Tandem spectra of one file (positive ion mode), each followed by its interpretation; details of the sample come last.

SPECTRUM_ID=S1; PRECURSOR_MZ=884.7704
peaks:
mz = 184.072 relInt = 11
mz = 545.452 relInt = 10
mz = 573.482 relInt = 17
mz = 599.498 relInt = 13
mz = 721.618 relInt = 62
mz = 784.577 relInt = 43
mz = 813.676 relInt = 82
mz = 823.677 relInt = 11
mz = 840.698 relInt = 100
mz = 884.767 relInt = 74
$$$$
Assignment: Ion formula probably C56H102NO6+. A better scan would help confirm this. Eluted at 9.6 min.

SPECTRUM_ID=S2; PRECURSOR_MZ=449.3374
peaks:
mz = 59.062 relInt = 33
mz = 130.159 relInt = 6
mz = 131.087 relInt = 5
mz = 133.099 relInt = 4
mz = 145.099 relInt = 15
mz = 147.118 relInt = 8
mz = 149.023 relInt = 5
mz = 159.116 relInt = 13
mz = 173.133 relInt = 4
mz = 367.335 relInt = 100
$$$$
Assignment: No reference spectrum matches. No formula scored well. Small ions: 159.116 C12H15+, 130.159 C8H20N+. Eluted at 9.8 min.

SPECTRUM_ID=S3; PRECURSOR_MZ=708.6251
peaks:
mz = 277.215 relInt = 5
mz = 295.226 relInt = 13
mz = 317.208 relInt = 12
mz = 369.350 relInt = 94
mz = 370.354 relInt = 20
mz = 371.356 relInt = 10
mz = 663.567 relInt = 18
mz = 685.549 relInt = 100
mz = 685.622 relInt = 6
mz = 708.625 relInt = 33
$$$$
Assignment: Likely formula C47H78O3 ([M+NH4]+, ion C47H82NO3+). Likely class: Steroids and steroid derivatives. Estimated probability 0.78. Eluted at 9.9 min.
Fragment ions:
- 708.625 C47H82NO3+ precursor
- 663.567 C45H75O3+
- 369.350 C27H45+
- 317.208 C20H29O3+
- 295.226 C18H31O3+
- 277.215 C18H29O2+
Possible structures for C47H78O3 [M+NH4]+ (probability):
- CCCc1oc(CCCCCCCCCCC(=O)OC2CCC3(C)C(=CCC4C3CCC3(C)C(C(C)CCCC(C)C)CCC43)C2)c(C)c1C 0.07
- none of these 0.93

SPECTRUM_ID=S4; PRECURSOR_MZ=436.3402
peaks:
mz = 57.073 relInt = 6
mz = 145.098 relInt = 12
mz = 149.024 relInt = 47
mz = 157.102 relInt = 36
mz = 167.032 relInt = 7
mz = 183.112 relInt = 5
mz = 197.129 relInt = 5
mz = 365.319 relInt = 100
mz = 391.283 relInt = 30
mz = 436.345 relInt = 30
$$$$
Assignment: Likely formula C26H42O4 ([M+NH4]+, ion C26H46NO4+). A better scan would help confirm this. Estimated probability 0.86. Eluted at 9.8 min.
Fragment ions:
- 436.345 C26H46NO4+ precursor
- 391.283 C24H39O4+
- 157.102 C12H13+
- 149.024 C8H5O3+

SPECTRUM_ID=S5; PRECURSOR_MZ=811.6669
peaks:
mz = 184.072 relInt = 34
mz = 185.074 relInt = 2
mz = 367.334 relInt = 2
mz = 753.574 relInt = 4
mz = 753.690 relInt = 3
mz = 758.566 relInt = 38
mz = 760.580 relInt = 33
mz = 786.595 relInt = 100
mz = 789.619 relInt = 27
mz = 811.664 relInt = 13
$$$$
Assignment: Ion formula probably C47H92N2O6P+. Much of the strong signal is not assigned to this ion. Eluted at 9.8 min.

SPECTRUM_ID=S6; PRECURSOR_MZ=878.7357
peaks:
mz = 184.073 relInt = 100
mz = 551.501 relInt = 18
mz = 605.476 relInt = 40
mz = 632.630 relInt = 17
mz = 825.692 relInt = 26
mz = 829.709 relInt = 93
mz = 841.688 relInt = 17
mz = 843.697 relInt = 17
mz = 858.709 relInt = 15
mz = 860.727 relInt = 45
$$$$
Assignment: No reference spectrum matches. No formula scored well. Neutral losses: H2O to 860.727, H2O + NH3 to 843.697. Eluted at 9.0 min.

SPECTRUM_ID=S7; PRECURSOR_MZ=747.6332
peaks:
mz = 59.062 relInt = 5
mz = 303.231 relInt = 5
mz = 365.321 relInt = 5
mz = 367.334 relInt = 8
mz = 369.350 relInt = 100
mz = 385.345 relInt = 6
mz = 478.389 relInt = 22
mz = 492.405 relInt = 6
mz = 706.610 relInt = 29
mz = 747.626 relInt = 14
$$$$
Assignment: Ion formula probably C49H83N2O3+. This ion alone may not settle the call. Estimated probability 0.81. Eluted at 9.8 min.
Fragment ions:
- 706.610 C47H80NO3+
- 478.389 C32H50N2O+•
- 385.345 C27H45O+
- 369.350 C27H45+
- 367.334 C27H43+
- 365.321 C27H41+
- 303.231 C20H31O2+

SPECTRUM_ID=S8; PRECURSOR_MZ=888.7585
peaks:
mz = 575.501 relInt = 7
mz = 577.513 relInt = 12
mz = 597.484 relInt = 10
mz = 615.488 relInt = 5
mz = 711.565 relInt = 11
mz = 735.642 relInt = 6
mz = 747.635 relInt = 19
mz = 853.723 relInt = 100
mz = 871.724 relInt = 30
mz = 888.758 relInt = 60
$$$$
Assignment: Likely formula C55H98O7 ([M+NH4]+, ion C55H102NO7+). Likely class: Glycerolipids. Estimated probability 0.91. Eluted at 9.2 min.
Fragment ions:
- 888.758 C55H102NO7+ precursor
- 853.723 C55H97O6+
- 747.635 C46H85NO6+•
- 575.501 C37H67O4+

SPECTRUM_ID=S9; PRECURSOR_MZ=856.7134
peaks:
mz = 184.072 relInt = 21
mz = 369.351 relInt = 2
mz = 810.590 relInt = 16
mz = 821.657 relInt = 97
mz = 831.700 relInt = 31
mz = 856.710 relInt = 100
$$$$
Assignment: Ion formula probably C54H96NO6+. What was isolated is the M+2 isotope of that ion. Eluted at 9.8 min.

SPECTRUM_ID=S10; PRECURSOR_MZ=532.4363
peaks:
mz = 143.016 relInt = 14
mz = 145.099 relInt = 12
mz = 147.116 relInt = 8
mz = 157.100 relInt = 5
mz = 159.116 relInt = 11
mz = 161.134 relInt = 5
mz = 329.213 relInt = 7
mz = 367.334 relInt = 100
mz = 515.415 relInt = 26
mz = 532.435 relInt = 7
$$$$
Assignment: Ion formula probably C33H58NO4+. Estimated probability 0.53. Eluted at 9.8 min.
Fragment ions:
- 532.435 C33H58NO4+ precursor
- 367.334 C27H43+
- 159.116 C12H15+
- 157.100 C12H13+
- 147.116 C11H15+

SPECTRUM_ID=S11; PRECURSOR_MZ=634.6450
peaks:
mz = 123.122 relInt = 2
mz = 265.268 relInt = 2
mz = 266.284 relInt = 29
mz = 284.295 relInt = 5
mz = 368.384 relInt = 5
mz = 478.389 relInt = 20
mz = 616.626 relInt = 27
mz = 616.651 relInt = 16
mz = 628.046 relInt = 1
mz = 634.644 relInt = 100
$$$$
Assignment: Ion formula probably C42H84NO2+. Eluted at 9.1 min.

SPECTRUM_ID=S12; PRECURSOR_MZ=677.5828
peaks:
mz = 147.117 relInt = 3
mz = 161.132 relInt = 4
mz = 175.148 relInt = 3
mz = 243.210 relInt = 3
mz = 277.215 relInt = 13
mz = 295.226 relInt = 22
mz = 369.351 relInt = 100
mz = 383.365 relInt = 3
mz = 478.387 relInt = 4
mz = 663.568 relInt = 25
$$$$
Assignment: Likely formula C46H76O3 ([M+H]+, ion C46H77O3+). Estimated probability 0.74. Eluted at 9.6 min.
Fragment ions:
- 663.568 C45H75O3+
- 369.351 C27H45+
- 295.226 C18H31O3+
- 277.215 C18H29O2+
- 161.132 C12H17+
Possible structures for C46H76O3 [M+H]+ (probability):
- CCCCCc1cc(C)c(CCCCCCCCC(=O)OC2CCC3(C)C(=CCC4C3CCC3(C)C(C(C)CCCC(C)C)CCC43)C2)o1 0.05
- CCCCCCc1oc(CCCCCCC(=O)OC2CCC3(C)C(=CCC4C3CCC3(C)C(C(C)CCCC(C)C)CCC43)C2)c(C)c1C 0.04
- CCCc1cc(C)c(CCCCCCCCCCC(=O)OC2CCC3(C)C(=CCC4C3CCC3(C)C(C(C)CCCC(C)C)CCC43)C2)o1 0.03
- none of these 0.88

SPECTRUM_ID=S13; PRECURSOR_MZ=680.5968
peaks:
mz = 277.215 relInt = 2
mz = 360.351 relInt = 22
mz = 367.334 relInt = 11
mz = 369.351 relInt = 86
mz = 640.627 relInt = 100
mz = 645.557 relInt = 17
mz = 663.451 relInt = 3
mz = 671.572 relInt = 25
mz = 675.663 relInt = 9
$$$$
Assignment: Likely formula C45H74O3 ([M+NH4]+, ion C45H78NO3+). Eluted at 9.2 min.

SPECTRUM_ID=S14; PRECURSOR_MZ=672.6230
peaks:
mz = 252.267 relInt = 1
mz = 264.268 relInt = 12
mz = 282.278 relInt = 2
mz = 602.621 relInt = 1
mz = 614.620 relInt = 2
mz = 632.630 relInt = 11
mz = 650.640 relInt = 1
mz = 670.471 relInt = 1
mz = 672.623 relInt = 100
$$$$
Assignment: Likely formula C42H83NO3 ([M+Na]+, ion C42H83NNaO3+). Likely class: Sphingolipids. Estimated probability 0.96. Eluted at 9.0 min.
Fragment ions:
- 672.623 C42H83NNaO3+ precursor
- 282.278 C18H36NO+
- 264.268 C18H34N+
- 252.267 C17H34N+

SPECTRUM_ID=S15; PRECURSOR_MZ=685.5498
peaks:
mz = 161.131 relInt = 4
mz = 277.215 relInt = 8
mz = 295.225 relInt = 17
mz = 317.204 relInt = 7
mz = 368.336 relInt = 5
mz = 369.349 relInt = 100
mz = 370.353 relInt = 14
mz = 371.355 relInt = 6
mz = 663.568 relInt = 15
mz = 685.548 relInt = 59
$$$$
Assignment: Likely formula C45H74O3 ([M+Na]+, ion C45H74NaO3+). Likely class: Steroids and steroid derivatives. Estimated probability 0.80. Eluted at 9.9 min.
Fragment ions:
- 685.548 C45H74NaO3+ precursor
- 277.215 C18H29O2+

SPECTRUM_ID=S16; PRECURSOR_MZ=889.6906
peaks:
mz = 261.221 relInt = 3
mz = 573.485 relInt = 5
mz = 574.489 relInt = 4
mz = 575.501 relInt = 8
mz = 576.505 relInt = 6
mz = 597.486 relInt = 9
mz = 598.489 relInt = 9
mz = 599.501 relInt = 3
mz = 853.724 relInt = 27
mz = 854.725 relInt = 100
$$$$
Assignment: Ion formula probably C55H94NaO7+. This ion alone may not settle the call. Much of the strong signal is not assigned to this ion. Eluted at 9.1 min.

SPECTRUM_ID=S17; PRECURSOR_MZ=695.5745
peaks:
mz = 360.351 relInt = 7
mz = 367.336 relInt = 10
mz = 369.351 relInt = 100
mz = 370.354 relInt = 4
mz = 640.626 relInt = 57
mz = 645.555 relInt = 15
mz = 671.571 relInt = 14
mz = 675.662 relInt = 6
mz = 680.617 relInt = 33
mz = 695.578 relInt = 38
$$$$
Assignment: A weak lead: CE 20:4, C47H76O2, [M+Na]+. Estimated probability 0.56. Eluted at 9.2 min.
Fragment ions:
- 695.578 C47H76NaO2+ precursor
- 367.336 C27H43+

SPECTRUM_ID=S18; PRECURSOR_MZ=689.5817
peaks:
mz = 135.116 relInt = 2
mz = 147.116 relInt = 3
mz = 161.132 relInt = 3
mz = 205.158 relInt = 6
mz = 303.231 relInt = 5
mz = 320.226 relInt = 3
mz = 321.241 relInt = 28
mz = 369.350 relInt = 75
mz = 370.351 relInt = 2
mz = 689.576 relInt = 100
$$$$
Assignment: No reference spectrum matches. Tentative formulas, best first: C42H77N2O5+ (97% of fragment height). Eluted at 9.7 min.

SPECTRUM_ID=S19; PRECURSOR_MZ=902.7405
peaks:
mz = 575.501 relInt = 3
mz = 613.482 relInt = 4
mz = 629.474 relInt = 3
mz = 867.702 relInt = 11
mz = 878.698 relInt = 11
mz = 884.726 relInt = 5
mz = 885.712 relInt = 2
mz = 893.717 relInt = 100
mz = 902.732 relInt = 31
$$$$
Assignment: Ion formula probably C55H100NO8+. A better scan would help confirm this. Much of the strong signal is not assigned to this ion. Eluted at 9.0 min.

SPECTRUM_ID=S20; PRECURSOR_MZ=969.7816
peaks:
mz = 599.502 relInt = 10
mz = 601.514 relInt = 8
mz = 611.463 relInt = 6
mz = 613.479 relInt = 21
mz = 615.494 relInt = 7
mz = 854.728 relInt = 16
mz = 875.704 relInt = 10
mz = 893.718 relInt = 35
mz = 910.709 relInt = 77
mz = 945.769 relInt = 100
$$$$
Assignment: Ion formula probably C59H105N2O8+. This ion alone may not settle the call. Estimated probability 0.52. Eluted at 9.1 min.
Fragment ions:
- 910.709 C56H96NO8+
- 893.718 C57H97O7+
- 875.704 C52H95N2O8+
- 599.502 C39H67O4+

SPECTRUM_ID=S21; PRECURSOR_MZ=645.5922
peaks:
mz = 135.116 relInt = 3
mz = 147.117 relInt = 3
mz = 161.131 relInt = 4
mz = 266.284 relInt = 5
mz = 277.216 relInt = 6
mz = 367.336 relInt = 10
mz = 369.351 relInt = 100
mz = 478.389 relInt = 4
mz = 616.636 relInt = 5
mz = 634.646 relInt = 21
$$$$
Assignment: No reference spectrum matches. Tentative formulas, best first: C46H77O+ (67% of fragment height). Eluted at 9.1 min.

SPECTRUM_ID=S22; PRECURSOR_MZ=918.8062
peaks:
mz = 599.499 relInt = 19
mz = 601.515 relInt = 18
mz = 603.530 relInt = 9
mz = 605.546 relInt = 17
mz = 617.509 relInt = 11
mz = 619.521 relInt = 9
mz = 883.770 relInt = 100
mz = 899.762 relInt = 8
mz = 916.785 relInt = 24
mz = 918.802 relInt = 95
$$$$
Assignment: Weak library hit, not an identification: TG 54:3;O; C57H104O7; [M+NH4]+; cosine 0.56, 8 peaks. No formula scored well. Neutral losses: H2O + NH3 to 883.770. Eluted at 9.7 min.

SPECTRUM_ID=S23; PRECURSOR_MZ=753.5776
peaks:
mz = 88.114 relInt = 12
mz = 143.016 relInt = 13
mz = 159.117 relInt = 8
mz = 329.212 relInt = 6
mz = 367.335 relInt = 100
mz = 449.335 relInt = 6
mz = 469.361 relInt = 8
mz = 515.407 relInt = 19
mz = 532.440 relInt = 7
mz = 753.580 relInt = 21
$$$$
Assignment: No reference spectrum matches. No formula scored well. Small ions: 159.117 C12H15+. Eluted at 9.8 min.

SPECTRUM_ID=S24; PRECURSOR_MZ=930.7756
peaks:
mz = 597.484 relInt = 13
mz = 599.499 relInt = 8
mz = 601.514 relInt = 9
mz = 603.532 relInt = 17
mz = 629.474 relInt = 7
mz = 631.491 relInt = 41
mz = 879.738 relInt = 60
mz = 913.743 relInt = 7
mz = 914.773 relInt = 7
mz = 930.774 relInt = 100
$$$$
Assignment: Ion formula probably C57H104NO8+. A better scan would help confirm this. Estimated probability 0.75. Eluted at 9.1 min.
Fragment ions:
- 930.774 C57H104NO8+ precursor
- 913.743 C57H101O8+
- 631.491 C39H67O6+
- 629.474 C39H65O6+
- 603.532 C39H71O4+
- 601.514 C39H69O4+
- 599.499 C39H67O4+
- 597.484 C39H65O4+

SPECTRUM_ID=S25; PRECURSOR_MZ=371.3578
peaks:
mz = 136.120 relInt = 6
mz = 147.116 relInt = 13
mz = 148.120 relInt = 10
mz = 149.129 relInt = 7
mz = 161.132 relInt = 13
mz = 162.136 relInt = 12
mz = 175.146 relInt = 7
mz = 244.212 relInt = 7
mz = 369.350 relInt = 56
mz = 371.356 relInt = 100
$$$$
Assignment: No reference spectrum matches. No formula scored well. Small ions: 161.132 C12H17+, 147.116 C11H15+. Eluted at 9.3 min.

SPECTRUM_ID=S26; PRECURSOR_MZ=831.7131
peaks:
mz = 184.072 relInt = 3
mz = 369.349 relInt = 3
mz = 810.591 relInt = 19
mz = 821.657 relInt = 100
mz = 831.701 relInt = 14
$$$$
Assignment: Ion formula probably C51H95N2O6+. This ion alone may not settle the call. Much of the strong signal is not assigned to this ion. Eluted at 9.8 min.

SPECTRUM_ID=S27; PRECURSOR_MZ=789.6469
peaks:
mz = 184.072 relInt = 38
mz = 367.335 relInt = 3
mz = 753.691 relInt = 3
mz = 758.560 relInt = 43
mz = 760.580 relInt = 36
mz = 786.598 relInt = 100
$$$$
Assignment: Ion formula probably C44H90N2O7P+. Much of the strong signal is not assigned to this ion. Eluted at 9.8 min.

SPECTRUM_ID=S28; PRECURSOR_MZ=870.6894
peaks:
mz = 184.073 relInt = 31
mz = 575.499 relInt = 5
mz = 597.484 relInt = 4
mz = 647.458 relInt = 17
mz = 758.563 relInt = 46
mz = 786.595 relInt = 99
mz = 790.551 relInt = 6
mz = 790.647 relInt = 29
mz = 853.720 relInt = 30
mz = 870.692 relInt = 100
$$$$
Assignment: Ion formula probably C50H97NO8P+. Estimated probability 0.87. Eluted at 9.1 min.
Fragment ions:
- 870.692 C50H97NO8P+ precursor
- 790.647 C48H89NO5P+
- 786.595 C44H85NO8P+
- 758.563 C42H81NO8P+
- 575.499 C37H67O4+
- 184.073 C5H15NO4P+

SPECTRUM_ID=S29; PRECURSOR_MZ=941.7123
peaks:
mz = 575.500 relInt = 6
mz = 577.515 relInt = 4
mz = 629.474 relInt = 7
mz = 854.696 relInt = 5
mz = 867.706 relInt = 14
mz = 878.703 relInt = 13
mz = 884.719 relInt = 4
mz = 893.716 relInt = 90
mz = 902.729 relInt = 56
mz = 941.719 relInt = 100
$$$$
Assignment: Ion formula probably C59H98NaO7+. This ion alone may not settle the call. Eluted at 9.0 min.

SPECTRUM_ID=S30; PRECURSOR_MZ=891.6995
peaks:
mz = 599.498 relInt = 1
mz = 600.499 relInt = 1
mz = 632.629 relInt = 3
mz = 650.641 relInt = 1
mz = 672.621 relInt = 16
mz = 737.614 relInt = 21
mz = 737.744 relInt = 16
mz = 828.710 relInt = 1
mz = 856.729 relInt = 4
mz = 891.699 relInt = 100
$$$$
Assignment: The ion is C55H96NaO7+. This ion alone may not settle the call. Eluted at 9.0 min.

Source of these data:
Organism or sample type: Homo sapiens
Material: plasma
Dataset: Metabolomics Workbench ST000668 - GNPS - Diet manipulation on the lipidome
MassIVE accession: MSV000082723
